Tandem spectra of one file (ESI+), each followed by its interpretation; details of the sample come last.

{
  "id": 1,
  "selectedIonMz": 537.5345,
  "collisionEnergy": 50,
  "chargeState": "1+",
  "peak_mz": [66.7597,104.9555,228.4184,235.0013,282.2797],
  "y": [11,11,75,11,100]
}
The ion is C34H69N2O2+. Some main peaks are unassigned, so the spectrum may be mixed. RT = 316 s

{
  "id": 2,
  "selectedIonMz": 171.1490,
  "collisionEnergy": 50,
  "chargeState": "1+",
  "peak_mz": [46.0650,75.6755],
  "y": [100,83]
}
The ion is C9H19N2O+. This scan alone may not settle the call. Confidence 0.94. RT = 316 s.
Peak assignments: 46.0650 C2H8N+
Chance of each structure for C9H18N2O [M+H]+: 12% CC(C)C(N)C(=O)N1CCCC1 | 88% none of these

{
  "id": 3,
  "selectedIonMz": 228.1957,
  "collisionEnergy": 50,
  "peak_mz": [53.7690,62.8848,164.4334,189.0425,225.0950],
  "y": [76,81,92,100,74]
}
Best ion formula, uncertain: C13H26NO2+. This scan alone may not settle the call. Some main peaks are unassigned, so the spectrum may be mixed. The spectrum may be mixed. RT = 319 s

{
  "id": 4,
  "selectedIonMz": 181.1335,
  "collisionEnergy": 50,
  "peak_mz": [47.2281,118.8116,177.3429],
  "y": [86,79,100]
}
The ion is C10H17N2O+. This scan alone may not settle the call. Some main peaks are unassigned, so the spectrum may be mixed. The spectrum may be mixed. RT = 320 s

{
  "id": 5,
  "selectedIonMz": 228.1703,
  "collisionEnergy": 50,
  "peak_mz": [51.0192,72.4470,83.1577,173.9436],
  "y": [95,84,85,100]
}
The ion is C11H22N3O2+. This scan alone may not settle the call. Some main peaks are unassigned, so the spectrum may be mixed. The spectrum may be mixed. RT = 315 s

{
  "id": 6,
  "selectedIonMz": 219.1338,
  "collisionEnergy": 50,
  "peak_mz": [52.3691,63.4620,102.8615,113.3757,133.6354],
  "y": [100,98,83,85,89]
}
The ion is C9H19N2O4+. This scan alone may not settle the call. Some main peaks are unassigned, so the spectrum may be mixed. RT = 320 s

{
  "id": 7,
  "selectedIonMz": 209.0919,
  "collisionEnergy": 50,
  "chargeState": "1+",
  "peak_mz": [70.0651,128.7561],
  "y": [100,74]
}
The ion is C10H13N2O3+. This scan alone may not settle the call. Confidence 0.98. RT = 318 s.
Peak assignments: 70.0651 C4H8N+
Chance of each structure: 19% 1,7-diazatricyclo[7.3.0.03,7]dodecane-2,6,8-trione, O=C1C2CCC(=O)N2C(=O)C2CCCN12 as [M+H]+ | 9% Cyclo(Pro-Glu), O=C(O)CCC1NC(=O)C2CCCN2C1=O as [M+H-H2O]+ | 5% PyroGlu-Pro, O=C1CCC(C(=O)N2CCCC2C(=O)O)N1 as [M+H-H2O]+ | 67% none of these

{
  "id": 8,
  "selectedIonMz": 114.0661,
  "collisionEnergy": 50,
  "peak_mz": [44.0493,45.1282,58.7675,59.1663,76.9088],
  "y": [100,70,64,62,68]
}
The ion is C4H8N3O+. This scan alone may not settle the call. Some main peaks are unassigned, so the spectrum may be mixed. RT = 318 s

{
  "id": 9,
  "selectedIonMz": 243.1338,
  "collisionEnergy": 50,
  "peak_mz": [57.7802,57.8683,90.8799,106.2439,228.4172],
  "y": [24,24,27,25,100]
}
The ion is C11H19N2O4+. This scan alone may not settle the call. Some main peaks are unassigned, so the spectrum may be mixed. The spectrum may be mixed. RT = 320 s

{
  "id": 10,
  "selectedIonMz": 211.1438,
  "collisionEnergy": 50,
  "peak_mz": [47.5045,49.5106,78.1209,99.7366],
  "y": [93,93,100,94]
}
The ion is C11H19N2O2+. This scan alone may not settle the call. Some main peaks are unassigned, so the spectrum may be mixed. RT = 317 s

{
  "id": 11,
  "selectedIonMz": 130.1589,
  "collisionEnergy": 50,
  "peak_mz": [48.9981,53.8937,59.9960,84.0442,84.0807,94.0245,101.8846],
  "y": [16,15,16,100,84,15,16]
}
Best ion formula, uncertain: C8H20N+. Some main peaks are unassigned, so the spectrum may be mixed. The spectrum may be mixed. RT = 318 s

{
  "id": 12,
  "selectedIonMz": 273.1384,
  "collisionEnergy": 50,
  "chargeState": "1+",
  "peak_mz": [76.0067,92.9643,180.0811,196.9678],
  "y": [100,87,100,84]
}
The ion is C19H17N2+. This scan alone may not settle the call. RT = 319 s

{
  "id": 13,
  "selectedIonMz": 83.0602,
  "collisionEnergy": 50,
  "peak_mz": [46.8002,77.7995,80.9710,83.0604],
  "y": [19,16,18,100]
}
The ion is C4H7N2+. Possibly formed in the source. RT = 318 s

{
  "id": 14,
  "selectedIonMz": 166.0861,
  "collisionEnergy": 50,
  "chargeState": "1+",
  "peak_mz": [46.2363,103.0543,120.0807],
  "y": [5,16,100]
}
Likely Phenylalanine, NC(Cc1ccccc1)C(=O)O (C9H11NO2, [M+H]+). Likely class: Carboxylic acids and derivatives. This scan alone may not settle the call. Confidence 0.89. RT = 317 s.
Peak assignments: 103.0543 C8H7+ (loss of CH5NO2) | 120.0807 C8H10N+ phenylalanine immonium
Chance of each structure for C9H11NO2 [M+H]+: 89% Phenylalanine, NC(Cc1ccccc1)C(=O)O | 11% none of these

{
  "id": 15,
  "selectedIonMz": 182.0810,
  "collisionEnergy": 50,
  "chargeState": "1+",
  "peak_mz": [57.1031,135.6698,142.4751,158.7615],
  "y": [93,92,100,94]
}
The ion is C9H12NO3+. This scan alone may not settle the call. Some main peaks are unassigned, so the spectrum may be mixed. The spectrum may be mixed. RT = 317 s

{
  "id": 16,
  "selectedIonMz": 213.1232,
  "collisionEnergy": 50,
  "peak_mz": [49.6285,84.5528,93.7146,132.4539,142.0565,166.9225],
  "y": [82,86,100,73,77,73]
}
The ion is C10H17N2O3+. This scan alone may not settle the call. Some main peaks are unassigned, so the spectrum may be mixed. RT = 316 s

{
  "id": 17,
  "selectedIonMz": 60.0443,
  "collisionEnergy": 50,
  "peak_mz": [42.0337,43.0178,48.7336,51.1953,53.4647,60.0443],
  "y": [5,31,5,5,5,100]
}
[M+H]+ of C2H5NO; a weak lead is Acetamide, CC(N)=O or something close to it. Likely class: Carboximidic acids and derivatives. Confidence 0.52. RT = 317 s.
Peak assignments: 42.0337 C2H4N+ (loss of H2O) | 43.0178 C2H3O+ (loss of NH3) | 60.0443 C2H6NO+ precursor
Chance of each structure for C2H5NO [M+H]+: 48% Acetamide, CC(N)=O | 52% none of these

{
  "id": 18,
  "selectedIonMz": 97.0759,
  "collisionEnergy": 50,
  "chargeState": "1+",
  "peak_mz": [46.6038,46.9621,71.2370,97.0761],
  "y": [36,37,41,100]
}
Best ion formula, uncertain: C5H9N2+. Another ion of the same compound would help confirm this. Some main peaks are unassigned, so the spectrum may be mixed. RT = 317 s

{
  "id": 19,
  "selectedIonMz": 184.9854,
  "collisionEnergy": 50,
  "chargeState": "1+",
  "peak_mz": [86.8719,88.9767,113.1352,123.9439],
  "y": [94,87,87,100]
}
Likely inorganic or metal-containing ion. Confidence 0.65. RT = 318 s

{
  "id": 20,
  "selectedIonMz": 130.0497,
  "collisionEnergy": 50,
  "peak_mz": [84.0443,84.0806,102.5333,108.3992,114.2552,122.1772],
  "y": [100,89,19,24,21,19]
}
The ion is C5H8NO3+. Some main peaks are unassigned, so the spectrum may be mixed. RT = 317 s

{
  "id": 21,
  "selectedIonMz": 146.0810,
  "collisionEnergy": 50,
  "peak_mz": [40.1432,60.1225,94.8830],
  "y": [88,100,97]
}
Best ion formula, uncertain: C6H12NO3+. Another ion of the same compound would help confirm this. Some main peaks are unassigned, so the spectrum may be mixed. RT = 317 s

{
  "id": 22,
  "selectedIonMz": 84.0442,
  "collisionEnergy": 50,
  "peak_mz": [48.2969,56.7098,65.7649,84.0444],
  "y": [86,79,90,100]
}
The ion is C4H6NO+. This scan alone may not settle the call. The spectrum may be mixed. RT = 316 s

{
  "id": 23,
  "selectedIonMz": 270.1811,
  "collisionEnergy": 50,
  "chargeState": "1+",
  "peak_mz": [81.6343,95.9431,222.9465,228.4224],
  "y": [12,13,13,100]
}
The ion is C13H24N3O3+. This scan alone may not settle the call. Some main peaks are unassigned, so the spectrum may be mixed. RT = 319 s

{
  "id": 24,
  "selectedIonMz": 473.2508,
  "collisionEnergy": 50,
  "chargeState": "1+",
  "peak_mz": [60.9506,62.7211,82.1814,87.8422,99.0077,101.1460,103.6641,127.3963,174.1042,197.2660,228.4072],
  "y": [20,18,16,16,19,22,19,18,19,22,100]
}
Best ion formula, uncertain: C22H42KO8+. Another ion of the same compound would help confirm this. Some main peaks are unassigned, so the spectrum may be mixed. RT = 320 s

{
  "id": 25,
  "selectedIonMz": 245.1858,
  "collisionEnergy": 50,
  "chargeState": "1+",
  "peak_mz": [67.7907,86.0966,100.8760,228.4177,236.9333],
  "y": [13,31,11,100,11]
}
Best ion formula, uncertain: C12H25N2O3+. Some main peaks are unassigned, so the spectrum may be mixed. RT = 319 s

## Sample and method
Mass spectrometer: Thermo Orbitrap Exploris 240
Run type: blank
Run details: material: Bacterial cells
Study: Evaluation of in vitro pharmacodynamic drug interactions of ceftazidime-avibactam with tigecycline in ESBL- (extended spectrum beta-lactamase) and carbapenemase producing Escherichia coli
